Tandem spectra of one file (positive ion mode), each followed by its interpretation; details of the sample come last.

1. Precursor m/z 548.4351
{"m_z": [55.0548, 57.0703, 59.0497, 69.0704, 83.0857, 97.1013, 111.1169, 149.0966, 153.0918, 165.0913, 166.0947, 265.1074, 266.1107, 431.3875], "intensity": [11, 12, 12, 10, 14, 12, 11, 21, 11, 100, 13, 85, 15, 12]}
Formula candidates: C30H62NO5S+ 0.71. If C30H62NO5S+: fragment formulas: 165.0913 C10H13O2+, 153.0918 C9H13O2+, 149.0966 C10H13O+, 111.1169 C8H15+, 97.1013 C7H13+, 83.0857 C6H11+, 69.0704 C5H9+, 59.0497 C3H7O+, 57.0703 C4H9+, 55.0548 C4H7+. Retention 485 s.

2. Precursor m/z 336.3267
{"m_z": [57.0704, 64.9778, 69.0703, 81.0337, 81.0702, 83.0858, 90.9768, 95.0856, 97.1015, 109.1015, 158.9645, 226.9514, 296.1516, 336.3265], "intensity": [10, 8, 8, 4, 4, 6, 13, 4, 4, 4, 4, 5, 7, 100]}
Tentative composition C22H42NO+. This scan alone may not settle the call. Retention 442 s.
Peaks:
336.3265: C22H42NO+ (precursor)
109.1015: C8H13+
97.1015: C7H13+
95.0856: C7H11+
83.0858: C6H11+
81.0702: C6H9+
81.0337: C5H5O+
69.0703: C5H9+
57.0704: C4H9+

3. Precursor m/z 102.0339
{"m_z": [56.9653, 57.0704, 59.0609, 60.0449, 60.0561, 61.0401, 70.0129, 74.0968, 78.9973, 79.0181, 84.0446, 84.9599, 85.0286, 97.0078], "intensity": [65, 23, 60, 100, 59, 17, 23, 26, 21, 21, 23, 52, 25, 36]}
No confident match or formula. Retention 583 s.

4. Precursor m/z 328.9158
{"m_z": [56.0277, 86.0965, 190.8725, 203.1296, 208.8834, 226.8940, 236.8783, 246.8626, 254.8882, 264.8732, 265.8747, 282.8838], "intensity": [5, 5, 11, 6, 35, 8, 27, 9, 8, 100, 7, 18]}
Likely inorganic or metal-containing ion. Retention 594 s.

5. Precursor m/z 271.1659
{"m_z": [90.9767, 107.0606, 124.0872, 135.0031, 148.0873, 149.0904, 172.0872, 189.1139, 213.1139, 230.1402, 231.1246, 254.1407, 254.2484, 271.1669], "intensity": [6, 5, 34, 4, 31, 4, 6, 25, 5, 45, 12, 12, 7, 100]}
Tentative composition C14H19N6+. Another ion of the same compound would help confirm this. Retention 499 s.
Peaks:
271.1669: C14H19N6+ (precursor)
254.1407: C14H16N5+ loss of NH3
230.1402: C12H16N5+ loss of C2H3N
213.1139: C12H13N4+ loss of C2H6N2
189.1139: C10H13N4+ loss of C4H6N2
172.0872: C10H10N3+ loss of C4H9N3
148.0873: C8H10N3+ loss of C6H9N3
124.0872: C6H10N3+ loss of C8H9N3
107.0606: C6H7N2+ loss of C8H12N4

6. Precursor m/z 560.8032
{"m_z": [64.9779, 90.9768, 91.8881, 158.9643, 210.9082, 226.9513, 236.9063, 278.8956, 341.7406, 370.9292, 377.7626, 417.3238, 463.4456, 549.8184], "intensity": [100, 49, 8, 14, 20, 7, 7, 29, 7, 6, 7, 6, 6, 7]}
Likely inorganic or metal-containing ion. Retention 508 s.

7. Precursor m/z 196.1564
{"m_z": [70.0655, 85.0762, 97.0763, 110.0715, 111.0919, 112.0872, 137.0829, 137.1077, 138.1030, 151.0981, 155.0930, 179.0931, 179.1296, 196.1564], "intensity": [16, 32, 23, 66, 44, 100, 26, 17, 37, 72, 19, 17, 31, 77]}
Tentative composition C9H18N5+. Retention 487 s.
Peaks:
196.1564: C9H18N5+ (precursor)
179.1296: C9H15N4+ loss of NH3
151.0981: C7H11N4+ loss of C2H7N
138.1030: C7H12N3+ loss of C2H6N2
137.1077: C8H13N2+ loss of CH5N3
137.0829: C6H9N4+ loss of C3H9N
112.0872: C5H10N3+ loss of C4H8N2
111.0919: C6H11N2+ loss of C3H7N3
110.0715: C5H8N3+ loss of C4H10N2
97.0763: C5H9N2+ loss of C4H9N3
85.0762: C4H9N2+ loss of C5H9N3
70.0655: C4H8N+ loss of C5H10N4

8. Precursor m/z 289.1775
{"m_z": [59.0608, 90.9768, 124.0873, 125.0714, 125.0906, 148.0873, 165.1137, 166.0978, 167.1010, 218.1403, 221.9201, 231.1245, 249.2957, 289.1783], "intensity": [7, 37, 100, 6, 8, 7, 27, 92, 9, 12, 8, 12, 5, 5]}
Low-mass fragments fit 166.0978 C8H12N3O+, 165.1137 C8H13N4+, 148.0873 C8H10N3+, 125.0714 C6H9N2O+, 124.0873 C6H10N3+, 59.0608 C2H7N2+. Retention 500 s.

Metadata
Sample origin: Homo sapiens
Acquired on: Q Exactive
Method: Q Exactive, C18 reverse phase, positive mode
Treatment: vegan diet
Extract: methanol-water (1:1)
Material form: aqueous
Material: feces
Data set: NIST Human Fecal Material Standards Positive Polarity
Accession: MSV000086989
